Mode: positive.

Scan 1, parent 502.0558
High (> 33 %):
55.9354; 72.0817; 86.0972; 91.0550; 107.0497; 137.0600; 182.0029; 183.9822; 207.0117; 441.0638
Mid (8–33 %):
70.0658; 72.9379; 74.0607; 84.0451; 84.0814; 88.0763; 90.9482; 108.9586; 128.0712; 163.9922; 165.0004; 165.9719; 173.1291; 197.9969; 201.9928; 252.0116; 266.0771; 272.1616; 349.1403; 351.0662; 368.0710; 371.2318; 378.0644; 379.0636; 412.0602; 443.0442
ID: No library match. No formula scored well. Small ions: 173.1291 C8H17N2O2+, 128.0712 C6H10NO2+, 107.0497 C7H7O+, 91.0550 C7H7+, 88.0763 C4H10NO+, 86.0972 C5H12N+, 84.0814 C5H10N+, 84.0451 C4H6NO+, 74.0607 C3H8NO+, 70.0658 C4H8N+. RT 9.3 min.

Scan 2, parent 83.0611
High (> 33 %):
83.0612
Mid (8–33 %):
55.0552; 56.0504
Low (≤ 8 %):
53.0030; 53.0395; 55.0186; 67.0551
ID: Ion formula probably C4H7N2+. RT 9.3 min.

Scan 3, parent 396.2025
High (> 33 %):
84.0815 [C5H10N+]; 396.2033 [precursor]
Mid (8–33 %):
144.1024 [C7H14NO2+]
Low (≤ 8 %):
85.0848; 288.1447
ID: Ion formula probably C20H30NO7+. Estimated probability 0.72. RT 9.3 min.

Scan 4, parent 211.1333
High (> 33 %):
67.0551 [C5H7+]; 69.0708 [C5H9+]; 71.0500 [C4H7O+]; 81.0707 [C6H9+]; 95.0499 [C6H7O+]; 95.0862 [C7H11+]; 97.0656 [C6H9O+]; 113.0604 [C6H9O2+ (loss of C6H10O)]; 123.0447 [C7H7O2+ (loss of C5H12O)]; 125.0967 [C8H13O+ (loss of C4H6O2)]; 193.1228 [C12H17O2+ (loss of H2O)]; 211.1325 [precursor]
Mid (8–33 %):
69.0344 [C4H5O+]; 79.0550 [C6H7+]; 83.0500 [C5H7O+]; 85.0291 [C4H5O2+]; 91.0550 [C7H7+]; 93.0706 [C7H9+]; 98.0606; 99.0448 [C5H7O2+]; 105.0705 [C8H9+]; 107.0863 [C8H11+]; 109.0656 [C7H9O+]; 111.0448 [C6H7O2+]; 119.0861 [C9H11+ (loss of C3H8O3)]; 123.0810 [C8H11O+ (loss of C4H8O2)]; 125.0603 [C7H9O2+ (loss of C5H10O)]; 131.0857 [C10H11+ (loss of C2H8O3)]; 133.1018 [C10H13+ (loss of C2H6O3)]; 137.0600 [C8H9O2+ (loss of C4H10O)]; 147.1172 [C11H15+ (loss of CH2O2 + H2O)]; 151.0754 [C9H11O2+ (loss of C3H8O)]; 151.1121 [C10H15O+ (loss of C2H4O2)]; 165.1280 [C11H17O+ (loss of CH2O2)]; 175.1122 [C12H15O+ (loss of 2 H2O)]; 194.0817
ID: Ion C12H19O3+, likely [M+H]+ of C12H18O3; structure open. Estimated probability 0.81. RT 9.3 min.

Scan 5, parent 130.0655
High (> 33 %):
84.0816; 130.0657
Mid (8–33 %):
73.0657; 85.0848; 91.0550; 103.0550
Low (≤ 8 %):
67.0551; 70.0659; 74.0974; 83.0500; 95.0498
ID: Ion formula probably C9H8N+. The call may need more than this one scan. RT 9.3 min.

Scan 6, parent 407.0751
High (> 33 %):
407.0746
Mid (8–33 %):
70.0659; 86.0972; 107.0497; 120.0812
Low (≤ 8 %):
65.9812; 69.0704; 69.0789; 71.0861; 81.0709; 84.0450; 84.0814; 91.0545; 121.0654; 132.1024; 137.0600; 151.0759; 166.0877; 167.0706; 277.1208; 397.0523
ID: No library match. No formula scored well. Small ions: 132.1024 C6H14NO2+, 121.0654 C8H9O+, 120.0812 C8H10N+, 107.0497 C7H7O+, 91.0545 C7H7+, 86.0972 C5H12N+, 84.0814 C5H10N+, 84.0450 C4H6NO+, 71.0861 C5H11+, 70.0659 C4H8N+, 69.0704 C5H9+. RT 9.3 min.

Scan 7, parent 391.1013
High (> 33 %):
149.0238 [C8H5O3+]; 391.1001 [precursor]
Mid (8–33 %):
71.0864 [C5H11+]; 167.0345 [C8H7O4+]
Low (≤ 8 %):
57.0708 [C4H9+]; 107.0496; 150.0269
ID: Ion C17H20NaO9+, likely [M+Na]+ of C17H20O9; structure open. Another ion of the same compound would help confirm this. Estimated probability 0.88. RT 9.3 min.

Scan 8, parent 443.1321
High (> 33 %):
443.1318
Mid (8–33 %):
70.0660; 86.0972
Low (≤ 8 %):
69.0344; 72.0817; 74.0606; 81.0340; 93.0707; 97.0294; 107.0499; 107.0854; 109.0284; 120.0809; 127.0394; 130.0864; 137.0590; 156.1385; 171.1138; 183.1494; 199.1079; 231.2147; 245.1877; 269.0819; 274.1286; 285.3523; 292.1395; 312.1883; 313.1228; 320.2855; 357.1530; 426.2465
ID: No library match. Formula candidates: C19H19N6O7+ (70% of fragment height). Small ions: 171.1138 C8H15N2O2+, 127.0394 C6H7O3+, 107.0499 C7H7O+, 97.0294 C5H5O2+, 86.0972 C5H12N+, 74.0606 C3H8NO+, 70.0660 C4H8N+, 69.0344 C4H5O+. RT 9.3 min.

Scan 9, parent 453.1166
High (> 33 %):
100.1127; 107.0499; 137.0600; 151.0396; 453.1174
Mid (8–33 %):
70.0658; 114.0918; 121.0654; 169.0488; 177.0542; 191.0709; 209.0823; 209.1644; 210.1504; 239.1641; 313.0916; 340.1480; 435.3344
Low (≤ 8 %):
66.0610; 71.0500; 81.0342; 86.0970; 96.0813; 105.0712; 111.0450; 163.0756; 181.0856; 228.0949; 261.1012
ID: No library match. No formula scored well. Small ions: 151.0396 C8H7O3+, 121.0654 C8H9O+, 114.0918 C6H12NO+, 111.0450 C6H7O2+, 107.0499 C7H7O+, 100.1127 C6H14N+, 96.0813 C6H10N+, 86.0970 C5H12N+, 81.0342 C5H5O+, 71.0500 C4H7O+, 70.0658 C4H8N+. RT 9.3 min.

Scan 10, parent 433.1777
High (> 33 %):
107.0498 [C7H7O+]; 175.0872 [C10H11N2O+]; 221.0926 [C11H13N2O3+]; 327.1348
Mid (8–33 %):
130.0657 [C9H8N+]; 158.0604 [C10H8NO+]; 203.0818 [C11H11N2O2+]; 328.1383
Low (≤ 8 %):
108.0533; 132.0449 [C8H6NO+]; 157.0763 [C10H9N2+]; 176.0906; 204.0657; 222.0960; 313.0704; 389.1783
ID: Ion C25H25N2O5+, likely [M+H]+ of C25H24N2O5; structure open. Estimated probability 0.80. RT 9.4 min.

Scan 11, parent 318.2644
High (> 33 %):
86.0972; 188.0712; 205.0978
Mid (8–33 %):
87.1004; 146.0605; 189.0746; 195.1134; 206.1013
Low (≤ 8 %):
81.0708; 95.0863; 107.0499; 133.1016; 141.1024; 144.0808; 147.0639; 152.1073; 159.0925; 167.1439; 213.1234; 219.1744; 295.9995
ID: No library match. No formula scored well. Small ions: 159.0925 C10H11N2+, 107.0499 C7H7O+, 86.0972 C5H12N+. RT 9.4 min.

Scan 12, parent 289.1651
High (> 33 %):
67.0550 [C5H7+]; 71.0499 [C4H7O+]; 81.0708 [C6H9+]; 93.0707 [C7H9+]; 95.0865 [C7H11+]; 107.0496 [C7H7O+]; 109.0654 [C7H9O+]; 119.0862 [C9H11+]; 121.0654 [C8H9O+]; 217.1229 [C14H17O2+ (loss of H8O4)]; 235.1333 [C14H19O3+ (loss of 3 H2O)]; 244.1182; 253.1441 [C14H21O4+ (loss of 2 H2O)]
Mid (8–33 %):
69.0343 [C4H5O+]; 69.0706 [C5H9+]; 79.0549 [C6H7+]; 81.0341 [C5H5O+]; 85.0292 [C4H5O2+]; 95.0496 [C6H7O+]; 97.0656 [C6H9O+]; 99.0447 [C5H7O2+]; 105.0704 [C8H9+]; 109.0287 [C6H5O2+]; 109.1017 [C8H13+]; 111.0445 [C6H7O2+]; 111.0811 [C7H11O+]; 121.1017 [C9H13+]; 127.0394 [C6H7O3+]; 127.0759 [C7H11O2+]; 133.1017 [C10H13+]; 137.0599 [C8H9O2+]; 147.1175 [C11H15+]; 166.0867; 175.1118 [C12H15O+]; 237.1493; 249.0743
ID: Ion formula probably C14H25O6+. Estimated probability 0.88. RT 9.4 min.

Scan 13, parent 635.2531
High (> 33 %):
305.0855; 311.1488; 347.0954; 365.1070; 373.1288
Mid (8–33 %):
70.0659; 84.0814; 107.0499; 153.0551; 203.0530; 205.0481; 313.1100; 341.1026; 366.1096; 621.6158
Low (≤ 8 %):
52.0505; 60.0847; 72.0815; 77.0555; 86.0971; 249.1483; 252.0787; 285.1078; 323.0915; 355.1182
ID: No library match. No formula scored well. Losses from the precursor: C12H20O10 to 311.1488. Small ions: 153.0551 C8H9O3+, 107.0499 C7H7O+, 86.0971 C5H12N+, 84.0814 C5H10N+, 72.0815 C4H10N+, 70.0659 C4H8N+. RT 9.4 min.

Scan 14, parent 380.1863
High (> 33 %):
107.0498 [C7H7O+]; 181.0500 [C9H9O4+]; 182.0536; 207.0656 [C11H11O4+]; 208.0692; 334.1373
Mid (8–33 %):
74.0608 [C3H8NO+]; 86.0972 [C5H12N+]; 91.0549 [C7H7+]; 167.0705 [C9H11O3+]; 168.1021 [C9H14NO2+]; 179.0709 [C10H11O3+]; 180.0744; 183.0552; 183.1387 [C11H19O2+]; 209.0714; 215.1394; 274.1440; 362.1312; 380.1818
Low (≤ 8 %):
79.0549; 81.0706; 108.0816 [C7H10N+]; 111.0446; 120.0810 [C8H10N+]; 123.0805 [C8H11O+]; 137.0596 [C8H9O2+]; 166.0867 [C9H12NO2+]; 182.0888; 241.0856; 242.0903; 267.1362; 274.1177; 302.1110; 335.1412; 363.1781
ID: Ion C23H26NO4+, likely [M+H]+ of C23H25NO4; structure open. Estimated probability 0.77. RT 9.4 min.

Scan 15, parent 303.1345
High (> 33 %):
107.0498 [C7H7O+]; 130.0657 [C9H8N+]; 285.0876; 303.1320 [precursor]
Mid (8–33 %):
67.0552 [C5H7+]; 81.0705 [C6H9+]; 95.0862 [C7H11+]; 122.0605 [C7H8NO+]; 137.0606 [C8H9O2+]; 159.0922 [C10H11N2+]; 188.0707 [C11H10NO2+]; 212.1079 [C14H14NO+ (loss of C2H5NO3)]; 240.1227; 241.0615 [C13H9N2O3+ (loss of C3H10O)]; 242.0677; 257.0926 [C14H13N2O3+ (loss of C2H6O)]; 257.1285; 258.1340; 269.1386; 270.0656; 275.1032 [C14H15N2O4+ (loss of C2H4)]; 285.1194; 286.0905
Low (≤ 8 %):
83.0497 [C5H7O+]; 85.0650 [C5H9O+]; 90.0554 [C3H8NO2+]; 93.0706 [C7H9+]; 107.0859 [C8H11+]; 132.0821 [C9H10N+]; 136.0761 [C8H10NO+]; 146.0599; 211.0754; 222.1126; 244.0966; 271.0974; 285.1578
ID: Ion C16H19N2O4+, likely [M+H]+ of C16H18N2O4; structure open. Estimated probability 0.73. RT 9.4 min.

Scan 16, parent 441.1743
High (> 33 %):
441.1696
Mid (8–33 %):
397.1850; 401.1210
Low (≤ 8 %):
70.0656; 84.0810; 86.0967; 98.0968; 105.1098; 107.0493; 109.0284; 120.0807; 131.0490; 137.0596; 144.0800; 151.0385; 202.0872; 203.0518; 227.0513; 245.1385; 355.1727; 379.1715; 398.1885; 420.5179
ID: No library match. No formula scored well. Losses from the precursor: CO2 to 397.1850. Small ions: 98.0968 C6H12N+, 86.0967 C5H12N+, 70.0656 C4H8N+. RT 9.4 min.

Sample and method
Sample origin: Cyrtopodium glutiniferum
Acquired on: Q Exactive Plus
Preparation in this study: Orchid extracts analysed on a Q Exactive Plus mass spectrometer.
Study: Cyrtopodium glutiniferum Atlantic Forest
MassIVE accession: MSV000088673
